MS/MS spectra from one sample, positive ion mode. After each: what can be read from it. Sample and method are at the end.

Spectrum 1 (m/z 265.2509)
strong (>30%): 247.2389 [C18H31+ (H2O lost)] 265.2503 [C18H33O+ (precursor)]
medium (5-30%): 81.0721 83.0854 [C6H11+ (C12H22O lost)] 95.0872 97.1014 [C7H13+ (C11H20O lost)] 111.1152 [C8H15+ (C10H18O lost)] 123.1169 [C9H15+ (C9H18O lost)] 125.1337 135.1163 [C10H15+ (C8H18O lost)] 149.1320 [C11H17+ (C7H16O lost)] 191.1760 204.0867 248.2438
weak (<5%): 85.0635 [C5H9O+ (C13H24 lost)] 85.1016 [C6H13+ (C12H20O lost)] 93.0699 [C7H9+ (C11H24O lost)] 107.0887 111.0806 [C7H11O+ (C11H22 lost)] 121.1003 [C9H13+ (C9H20O lost)] 125.0968 127.1124 [C8H15O+ (C10H18 lost)] 140.1111 146.0347 153.1257 [C10H17O+ (C8H16 lost)] 165.1529 184.8477 221.1542
Which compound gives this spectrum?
A weak lead: FA 18:1, C18H34O2, [M+H-H2O]+. It comes off at 627 s.

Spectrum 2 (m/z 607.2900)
strong (>30%): 607.2916 [C36H39N4O5+ (precursor)]
medium (5-30%): 447.2130 533.2479 [C33H33N4O3+ (C3H6O2 lost)] 535.2673 [C33H35N4O3+ (C3H4O2 lost)] 605.4716
weak (<5%): 321.2344 358.2319 390.1805 431.1828 433.1992 446.2082 448.2274 [C31H30NO2+ (C5H9N3O3 lost)] 449.2266 460.2313 461.2388 [C28H33N2O4+ (C8H6N2O lost)] 462.2341 [C27H32N3O4+ (C9H7NO lost)] 473.2215 [C32H29N2O2+ (C4H10N2O3 lost)] 489.2662 [C32H33N4O+ (C4H6O4 lost)] 491.2373 505.2281 507.2353 [C31H31N4O3+ (C5H8O2 lost)] 519.2378 [C32H31N4O3+ (C4H8O2 lost)] 534.2635 [C35H36NO4+ (CH3N3O lost)] 536.2788 [C35H38NO4+ (CHN3O lost)] 550.2670 [C34H36N3O4+ (C2H3NO lost)] 604.3741 604.4736 605.3781
Identity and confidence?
C36H39N4O5+; most likely C36H38N4O5 as [M+H]+. No structure assigned. A better scan would help confirm this. It comes off at 631 s.

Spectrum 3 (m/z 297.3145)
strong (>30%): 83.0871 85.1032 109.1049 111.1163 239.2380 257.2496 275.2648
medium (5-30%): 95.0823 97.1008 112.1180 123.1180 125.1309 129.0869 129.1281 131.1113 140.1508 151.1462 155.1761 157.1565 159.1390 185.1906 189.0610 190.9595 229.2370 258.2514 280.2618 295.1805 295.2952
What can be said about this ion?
Tentative composition C20H41O+. Much of the strong signal is not assigned to this ion. It comes off at 629 s.

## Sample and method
Sample origin: Mus musculus
MS platform: maXis
Study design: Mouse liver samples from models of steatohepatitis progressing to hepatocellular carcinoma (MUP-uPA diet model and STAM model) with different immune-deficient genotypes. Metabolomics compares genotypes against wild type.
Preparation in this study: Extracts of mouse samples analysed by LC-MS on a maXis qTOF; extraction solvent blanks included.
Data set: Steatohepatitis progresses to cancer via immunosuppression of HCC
